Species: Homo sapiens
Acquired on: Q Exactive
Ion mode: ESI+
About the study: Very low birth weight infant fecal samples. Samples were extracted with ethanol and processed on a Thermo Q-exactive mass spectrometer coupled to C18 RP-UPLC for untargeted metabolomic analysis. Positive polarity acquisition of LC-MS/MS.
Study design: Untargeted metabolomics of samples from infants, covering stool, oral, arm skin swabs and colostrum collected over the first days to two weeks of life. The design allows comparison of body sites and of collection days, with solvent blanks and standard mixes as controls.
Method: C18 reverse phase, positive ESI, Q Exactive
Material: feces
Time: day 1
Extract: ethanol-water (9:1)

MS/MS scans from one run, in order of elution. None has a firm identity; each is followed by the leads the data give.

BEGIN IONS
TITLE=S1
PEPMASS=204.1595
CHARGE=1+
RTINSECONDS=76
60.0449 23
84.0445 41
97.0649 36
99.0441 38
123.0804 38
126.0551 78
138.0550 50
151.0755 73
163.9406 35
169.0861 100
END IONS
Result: Ion formula C10H22NO3+; adduct and structure open. A better scan would help confirm this. Much of the strong signal is not assigned to this ion.

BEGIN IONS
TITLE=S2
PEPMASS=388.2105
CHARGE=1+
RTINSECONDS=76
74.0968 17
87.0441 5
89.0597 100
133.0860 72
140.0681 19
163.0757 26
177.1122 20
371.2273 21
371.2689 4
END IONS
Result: Tentative composition C22H30NO5+.
Assigned peaks: m/z 163.0757 C10H11O2+; m/z 87.0441 C4H7O2+; m/z 74.0968 C4H12N+

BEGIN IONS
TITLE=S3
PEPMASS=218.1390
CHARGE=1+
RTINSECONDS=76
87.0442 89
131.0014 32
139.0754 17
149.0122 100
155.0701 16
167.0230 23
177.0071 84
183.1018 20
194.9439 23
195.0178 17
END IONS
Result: C10H20NO4+; most likely C10H16O4 as [M+NH4]+. No structure assigned.

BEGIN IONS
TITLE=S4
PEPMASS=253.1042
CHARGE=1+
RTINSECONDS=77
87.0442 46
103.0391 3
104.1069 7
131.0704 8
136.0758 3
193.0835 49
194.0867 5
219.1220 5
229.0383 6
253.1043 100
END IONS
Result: Tentative composition C11H18NaO5+.
Assigned peaks: m/z 253.1043 C11H18NaO5+ precursor; m/z 193.0835 C9H14NaO3+ (loss of C2H4O2); m/z 131.0704 C6H11O3+; m/z 103.0391 C4H7O3+; m/z 87.0442 C4H7O2+

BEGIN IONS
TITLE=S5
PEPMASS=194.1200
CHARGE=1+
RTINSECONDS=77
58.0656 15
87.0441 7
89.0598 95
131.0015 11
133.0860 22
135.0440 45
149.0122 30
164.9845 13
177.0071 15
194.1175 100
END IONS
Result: C11H16NO2+; most likely C11H15NO2 as [M+H]+. No structure assigned.
Assigned peaks: m/z 194.1175 C11H16NO2+ precursor; m/z 135.0440 C8H7O2+ (loss of C3H9N); m/z 87.0441 C4H7O2+; m/z 58.0656 C3H8N+

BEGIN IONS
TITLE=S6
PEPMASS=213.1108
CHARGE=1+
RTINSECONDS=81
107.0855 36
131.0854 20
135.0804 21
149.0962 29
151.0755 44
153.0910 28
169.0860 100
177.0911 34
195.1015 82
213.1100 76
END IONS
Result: Neutral losses: H2O to 195.1015, 2 H2O to 177.0911, C2H4O2 to 153.0910. Low-mass fragments fit 107.0855 C8H11+.

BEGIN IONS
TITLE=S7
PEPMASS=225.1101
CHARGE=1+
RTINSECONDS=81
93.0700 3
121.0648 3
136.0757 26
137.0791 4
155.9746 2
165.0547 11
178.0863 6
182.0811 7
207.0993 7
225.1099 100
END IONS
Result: Ion formula C10H18NaO4+; adduct and structure open. A better scan would help confirm this.

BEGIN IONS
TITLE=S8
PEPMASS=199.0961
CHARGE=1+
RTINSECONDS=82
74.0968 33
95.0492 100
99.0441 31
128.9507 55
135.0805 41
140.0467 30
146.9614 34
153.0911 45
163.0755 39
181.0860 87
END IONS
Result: Tentative composition C10H15O4+.
Assigned peaks: m/z 181.0860 C10H13O3+ (loss of H2O); m/z 163.0755 C10H11O2+ (loss of 2 H2O); m/z 153.0911 C9H13O2+ (loss of CH2O2); m/z 140.0467 C7H8O3+•; m/z 135.0805 C9H11O+ (loss of CH2O2 + H2O); m/z 99.0441 C5H7O2+; m/z 95.0492 C6H7O+

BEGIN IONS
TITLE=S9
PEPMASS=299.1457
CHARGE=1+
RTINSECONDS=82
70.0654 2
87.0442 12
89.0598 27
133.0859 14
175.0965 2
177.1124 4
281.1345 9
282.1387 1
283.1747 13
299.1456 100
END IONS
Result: C13H24NaO6+; most likely C13H24O6 as [M+Na]+. No structure assigned. A better scan would help confirm this.
Assigned peaks: m/z 299.1456 C13H24NaO6+ precursor; m/z 281.1345 C13H22NaO5+ (loss of H2O); m/z 177.1124 C8H17O4+; m/z 175.0965 C8H15O4+; m/z 133.0859 C6H13O3+; m/z 89.0598 C4H9O2+; m/z 87.0442 C4H7O2+

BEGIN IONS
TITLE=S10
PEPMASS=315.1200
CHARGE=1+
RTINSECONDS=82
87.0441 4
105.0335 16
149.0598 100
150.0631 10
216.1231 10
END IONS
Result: Formula candidates: C13H19N2O7+ (score 0.10, explains 100%).

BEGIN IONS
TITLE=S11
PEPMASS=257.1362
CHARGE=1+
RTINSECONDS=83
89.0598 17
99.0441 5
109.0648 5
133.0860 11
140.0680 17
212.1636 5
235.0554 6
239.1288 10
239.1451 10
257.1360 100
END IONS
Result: Low-mass fragments fit 89.0598 C4H9O2+. Possible markers: 89.0598 (polyethylene glycol unit).

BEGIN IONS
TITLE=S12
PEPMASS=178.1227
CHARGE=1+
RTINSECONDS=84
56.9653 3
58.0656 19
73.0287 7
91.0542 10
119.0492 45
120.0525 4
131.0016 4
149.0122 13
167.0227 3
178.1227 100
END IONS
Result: C11H16NO+; most likely C11H16NO as [M]+. No structure assigned.
Assigned peaks: m/z 178.1227 C11H16NO+ precursor; m/z 119.0492 C8H7O+ (loss of C3H9N); m/z 91.0542 C7H7+ (loss of C4H9NO); m/z 58.0656 C3H8N+
Structure candidates for C11H16NO [M]+, most likely first: trimethyl(phenacyl)azanium, C[N+](C)(C)CC(=O)c1ccccc1 51%; not listed 49%

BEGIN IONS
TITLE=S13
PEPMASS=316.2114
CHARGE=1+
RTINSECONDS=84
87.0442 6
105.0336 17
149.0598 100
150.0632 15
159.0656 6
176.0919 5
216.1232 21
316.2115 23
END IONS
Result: C16H30NO5+; most likely C16H29NO5 as [M+H]+. No structure assigned. A better scan would help confirm this.
Assigned peaks: m/z 316.2115 C16H30NO5+ precursor; m/z 216.1232 C10H18NO4+; m/z 176.0919 C7H14NO4+; m/z 159.0656 C7H11O4+; m/z 149.0598 C9H9O2+; m/z 105.0336 C7H5O+; m/z 87.0442 C4H7O2+
Structure candidates for C16H29NO5 [M+H]+, most likely first: COC(=O)CCC(=O)OCCN1C(C)(C)CC(O)CC1(C)C 44%; C=C(CC(=O)OC)OOCCN1C(C)(C)CC(O)CC1(C)C 5%; COC(=O)CCC(=O)OCCN1C(C)(C)CCC(O)C1(C)C 3%; not listed 48%

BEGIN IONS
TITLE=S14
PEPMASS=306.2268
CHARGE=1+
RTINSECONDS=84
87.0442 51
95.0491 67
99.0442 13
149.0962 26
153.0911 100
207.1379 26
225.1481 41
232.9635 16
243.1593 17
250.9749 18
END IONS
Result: Tentative composition C15H32NO5+.
Assigned peaks: m/z 243.1593 C13H23O4+ (loss of C2H9NO); m/z 225.1481 C13H21O3+ (loss of C2H11NO2); m/z 207.1379 C13H19O2+ (loss of C2H13NO3); m/z 153.0911 C9H13O2+; m/z 149.0962 C10H13O+; m/z 99.0442 C5H7O2+; m/z 95.0491 C6H7O+; m/z 87.0442 C4H7O2+

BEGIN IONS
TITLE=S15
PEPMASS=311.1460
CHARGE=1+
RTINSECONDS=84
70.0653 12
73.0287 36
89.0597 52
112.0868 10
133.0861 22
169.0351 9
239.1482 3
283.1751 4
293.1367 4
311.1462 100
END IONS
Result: Low-mass fragments fit 89.0597 C4H9O2+, 73.0287 C3H5O2+, 70.0653 C4H8N+. Possible markers: 89.0597 (polyethylene glycol unit), 70.0653 (proline immonium). Formula candidates: C11H23N2O8+ (score 0.14, explains 77%).

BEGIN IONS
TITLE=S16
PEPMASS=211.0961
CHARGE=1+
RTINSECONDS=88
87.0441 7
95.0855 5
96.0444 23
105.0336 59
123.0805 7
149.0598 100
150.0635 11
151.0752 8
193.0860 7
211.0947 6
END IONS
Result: Tentatively 2-(2-Hydroxyethoxy)ethyl benzoate, O=C(OCCOCCO)c1ccccc1 or a related isomer (C11H14O4, [M+H]+). Likely class: Benzene and substituted derivatives.
Assigned peaks: m/z 211.0947 C11H15O4+ precursor; m/z 193.0860 C11H13O3+ (loss of H2O); m/z 151.0752 C9H11O2+ (loss of C2H4O2); m/z 149.0598 C9H9O2+ (loss of C2H6O2); m/z 123.0805 C8H11O+ (loss of C3H4O3); m/z 105.0336 C7H5O+; m/z 95.0855 C7H11+; m/z 87.0441 C4H7O2+
Structure candidates for C11H14O4 [M+H]+, most likely first: 2-(2-Hydroxyethoxy)ethyl benzoate, O=C(OCCOCCO)c1ccccc1 42%; not listed 58%

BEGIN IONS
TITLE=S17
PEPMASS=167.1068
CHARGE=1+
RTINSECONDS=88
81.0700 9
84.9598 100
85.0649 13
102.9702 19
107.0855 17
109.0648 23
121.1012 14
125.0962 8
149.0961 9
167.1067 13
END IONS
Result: C10H15O2+; most likely C10H14O2 as [M+H]+. No structure assigned. Much of the strong signal is not assigned to this ion.

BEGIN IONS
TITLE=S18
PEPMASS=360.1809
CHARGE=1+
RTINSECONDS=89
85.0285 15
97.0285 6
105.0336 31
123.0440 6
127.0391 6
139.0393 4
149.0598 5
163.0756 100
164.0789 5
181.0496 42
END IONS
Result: C20H26NO5+; most likely C20H22O5 as [M+NH4]+. No structure assigned.
Assigned peaks: m/z 181.0496 C9H9O4+; m/z 163.0756 C10H11O2+; m/z 149.0598 C9H9O2+; m/z 139.0393 C7H7O3+; m/z 127.0391 C6H7O3+; m/z 123.0440 C7H7O2+; m/z 105.0336 C7H5O+; m/z 97.0285 C5H5O2+; m/z 85.0285 C4H5O2+
Structure candidates for C20H22O5 [M+NH4]+, most likely first: Di(propylene glycol) dibenzoate, CC(COCC(C)OC(=O)c1ccccc1)OC(=O)c1ccccc1 9%; 2-(2-benzoyloxypropoxy)propyl benzoate, CC(COC(=O)c1ccccc1)OCC(C)OC(=O)c1ccccc1 4%; 3-(3-benzoyloxypropoxy)propyl benzoate, O=C(OCCCOCCCOC(=O)c1ccccc1)c1ccccc1 4%; not listed 83%

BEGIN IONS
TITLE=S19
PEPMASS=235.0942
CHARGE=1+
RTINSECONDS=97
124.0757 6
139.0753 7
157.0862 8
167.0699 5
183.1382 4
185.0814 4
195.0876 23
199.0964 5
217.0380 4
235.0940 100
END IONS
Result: Tentative composition C11H16NaO4+.
Assigned peaks: m/z 235.0940 C11H16NaO4+ precursor; m/z 199.0964 C10H15O4+ (loss of CHNa); m/z 185.0814 C9H13O4+ (loss of C2H3Na); m/z 167.0699 C9H11O3+ (loss of C2H5NaO); m/z 157.0862 C8H13O3+ (loss of C3H3NaO); m/z 139.0753 C8H11O2+ (loss of C3H5NaO2)

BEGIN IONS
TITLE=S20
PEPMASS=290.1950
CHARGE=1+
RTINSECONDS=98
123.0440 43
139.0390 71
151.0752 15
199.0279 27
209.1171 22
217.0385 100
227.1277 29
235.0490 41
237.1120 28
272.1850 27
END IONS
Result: Tentative composition C14H28NO5+. A better scan would help confirm this.
Assigned peaks: m/z 272.1850 C14H26NO4+ (loss of H2O); m/z 227.1277 C12H19O4+ (loss of C2H9NO); m/z 209.1171 C12H17O3+ (loss of C2H11NO2); m/z 151.0752 C9H11O2+; m/z 139.0390 C7H7O3+; m/z 123.0440 C7H7O2+

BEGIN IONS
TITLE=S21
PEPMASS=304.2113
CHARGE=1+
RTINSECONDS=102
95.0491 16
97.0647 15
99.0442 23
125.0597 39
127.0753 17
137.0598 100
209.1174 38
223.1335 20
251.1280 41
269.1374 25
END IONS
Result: Unassigned.

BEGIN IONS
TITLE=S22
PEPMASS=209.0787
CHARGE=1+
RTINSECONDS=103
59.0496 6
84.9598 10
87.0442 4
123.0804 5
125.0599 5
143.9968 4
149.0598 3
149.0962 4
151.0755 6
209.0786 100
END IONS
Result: Tentative composition C9H14NaO4+. A better scan would help confirm this.
Assigned peaks: m/z 209.0786 C9H14NaO4+ precursor; m/z 151.0755 C9H11O2+ (loss of H3NaO2); m/z 149.0598 C9H9O2+ (loss of H5NaO2); m/z 125.0599 C7H9O2+ (loss of C2H5NaO2); m/z 123.0804 C8H11O+ (loss of CH3NaO3); m/z 87.0442 C4H7O2+; m/z 59.0496 C3H7O+

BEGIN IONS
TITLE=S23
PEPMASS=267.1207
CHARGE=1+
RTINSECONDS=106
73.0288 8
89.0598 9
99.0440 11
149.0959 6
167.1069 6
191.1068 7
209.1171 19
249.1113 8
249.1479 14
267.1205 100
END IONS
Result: C12H20NaO5+; most likely C12H20O5 as [M+Na]+. No structure assigned.
Assigned peaks: m/z 267.1205 C12H20NaO5+ precursor; m/z 249.1113 C12H18NaO4+ (loss of H2O); m/z 209.1171 C12H17O3+ (loss of H3NaO2); m/z 191.1068 C12H15O2+ (loss of H5NaO3); m/z 167.1069 C10H15O2+; m/z 149.0959 C10H13O+; m/z 99.0440 C5H7O2+; m/z 89.0598 C4H9O2+; m/z 73.0288 C3H5O2+

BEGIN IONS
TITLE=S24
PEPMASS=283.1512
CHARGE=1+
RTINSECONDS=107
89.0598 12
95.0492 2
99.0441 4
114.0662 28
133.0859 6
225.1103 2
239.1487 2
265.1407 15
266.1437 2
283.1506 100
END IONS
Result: C13H24NaO5+; most likely C13H24O5 as [M+Na]+. No structure assigned. A better scan would help confirm this.
Assigned peaks: m/z 283.1506 C13H24NaO5+ precursor; m/z 265.1407 C13H22NaO4+ (loss of H2O); m/z 225.1103 C10H18NaO4+ (loss of C3H6O); m/z 133.0859 C6H13O3+; m/z 99.0441 C5H7O2+; m/z 95.0492 C6H7O+; m/z 89.0598 C4H9O2+

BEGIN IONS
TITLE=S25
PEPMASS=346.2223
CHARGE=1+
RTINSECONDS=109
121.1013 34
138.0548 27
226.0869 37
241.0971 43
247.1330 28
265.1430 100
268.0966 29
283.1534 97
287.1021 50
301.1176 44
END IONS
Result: Tentative composition C17H32NO6+. A better scan would help confirm this.
Assigned peaks: m/z 283.1534 C15H23O5+ (loss of C2H9NO); m/z 265.1430 C15H21O4+ (loss of C2H11NO2); m/z 247.1330 C15H19O3+ (loss of C2H13NO3); m/z 121.1013 C9H13+

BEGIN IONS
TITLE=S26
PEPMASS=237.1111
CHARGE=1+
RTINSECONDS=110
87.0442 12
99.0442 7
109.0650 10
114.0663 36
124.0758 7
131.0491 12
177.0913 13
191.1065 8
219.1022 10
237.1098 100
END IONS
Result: Neutral losses: CH2O2 to 191.1065, C2H4O2 to 177.0913. Low-mass fragments fit 87.0442 C4H7O2+.

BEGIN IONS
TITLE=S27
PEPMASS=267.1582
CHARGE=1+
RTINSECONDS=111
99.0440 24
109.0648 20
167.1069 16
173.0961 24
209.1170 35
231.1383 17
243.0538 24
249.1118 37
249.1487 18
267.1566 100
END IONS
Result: Neutral losses: H2O to 249.1487, 2 H2O to 231.1383.

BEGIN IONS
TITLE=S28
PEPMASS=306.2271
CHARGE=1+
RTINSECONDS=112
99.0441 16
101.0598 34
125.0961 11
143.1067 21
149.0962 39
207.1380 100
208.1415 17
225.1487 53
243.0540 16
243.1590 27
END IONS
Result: C15H32NO5+; most likely C15H28O5 as [M+NH4]+. No structure assigned.
Assigned peaks: m/z 243.1590 C13H23O4+ (loss of C2H9NO); m/z 225.1487 C13H21O3+ (loss of C2H11NO2); m/z 207.1380 C13H19O2+ (loss of C2H13NO3); m/z 149.0962 C10H13O+; m/z 143.1067 C8H15O2+; m/z 125.0961 C8H13O+; m/z 101.0598 C5H9O2+; m/z 99.0441 C5H7O2+

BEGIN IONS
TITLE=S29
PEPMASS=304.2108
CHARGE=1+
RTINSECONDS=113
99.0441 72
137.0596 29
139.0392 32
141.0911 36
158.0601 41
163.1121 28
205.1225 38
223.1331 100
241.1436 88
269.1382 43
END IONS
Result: Formula candidates: C15H30NO5+ (score 0.48, explains 82%).

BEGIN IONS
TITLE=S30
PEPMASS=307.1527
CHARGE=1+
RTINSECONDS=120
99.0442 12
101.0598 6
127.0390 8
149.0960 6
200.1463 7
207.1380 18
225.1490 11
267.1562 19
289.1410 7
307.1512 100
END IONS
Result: C15H24NaO5+; most likely C15H24O5 as [M+Na]+. No structure assigned. A better scan would help confirm this.
Assigned peaks: m/z 307.1512 C15H24NaO5+ precursor; m/z 289.1410 C15H22NaO4+ (loss of H2O); m/z 225.1490 C13H21O3+ (loss of C2H3NaO2); m/z 207.1380 C13H19O2+; m/z 149.0960 C10H13O+; m/z 127.0390 C6H7O3+; m/z 101.0598 C5H9O2+; m/z 99.0442 C5H7O2+

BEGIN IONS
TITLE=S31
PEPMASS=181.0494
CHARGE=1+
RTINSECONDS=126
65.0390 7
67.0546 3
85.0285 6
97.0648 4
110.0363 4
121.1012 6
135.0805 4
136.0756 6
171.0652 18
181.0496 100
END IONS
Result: Ion formula C9H9O4+; adduct and structure open.
Assigned peaks: m/z 181.0496 C9H9O4+ precursor; m/z 110.0363 C6H6O2+•; m/z 97.0648 C6H9O+ (loss of C3O3); m/z 85.0285 C4H5O2+ (loss of C5H4O2); m/z 67.0546 C5H7+; m/z 65.0390 C5H5+

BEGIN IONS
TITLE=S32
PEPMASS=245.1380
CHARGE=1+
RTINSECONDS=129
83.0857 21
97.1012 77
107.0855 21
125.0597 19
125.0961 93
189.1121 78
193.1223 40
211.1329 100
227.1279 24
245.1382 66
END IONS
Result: Ion formula C12H21O5+; adduct and structure open.
Assigned peaks: m/z 245.1382 C12H21O5+ precursor; m/z 227.1279 C12H19O4+ (loss of H2O); m/z 189.1121 C9H17O4+ (loss of C3H4O); m/z 125.0961 C8H13O+; m/z 125.0597 C7H9O2+; m/z 107.0855 C8H11+; m/z 97.1012 C7H13+; m/z 83.0857 C6H11+

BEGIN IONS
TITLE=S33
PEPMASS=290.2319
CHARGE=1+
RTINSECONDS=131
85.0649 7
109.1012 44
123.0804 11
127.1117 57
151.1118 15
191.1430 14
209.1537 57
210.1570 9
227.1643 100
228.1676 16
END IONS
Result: C15H32NO4+; most likely C15H28O4 as [M+NH4]+. No structure assigned.
Assigned peaks: m/z 227.1643 C13H23O3+ (loss of C2H9NO); m/z 209.1537 C13H21O2+ (loss of C2H11NO2); m/z 191.1430 C13H19O+ (loss of C2H13NO3); m/z 151.1118 C10H15O+; m/z 127.1117 C8H15O+; m/z 123.0804 C8H11O+; m/z 109.1012 C8H13+; m/z 85.0649 C5H9O+

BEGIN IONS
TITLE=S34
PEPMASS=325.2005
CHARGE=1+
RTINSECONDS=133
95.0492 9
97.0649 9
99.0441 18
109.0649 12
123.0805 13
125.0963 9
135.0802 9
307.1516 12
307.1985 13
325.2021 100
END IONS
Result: C18H29O5+; most likely C18H28O5 as [M+H]+. No structure assigned. A better scan would help confirm this.
Assigned peaks: m/z 325.2021 C18H29O5+ precursor; m/z 135.0802 C9H11O+; m/z 125.0963 C8H13O+; m/z 123.0805 C8H11O+; m/z 109.0649 C7H9O+; m/z 99.0441 C5H7O2+; m/z 97.0649 C6H9O+; m/z 95.0492 C6H7O+
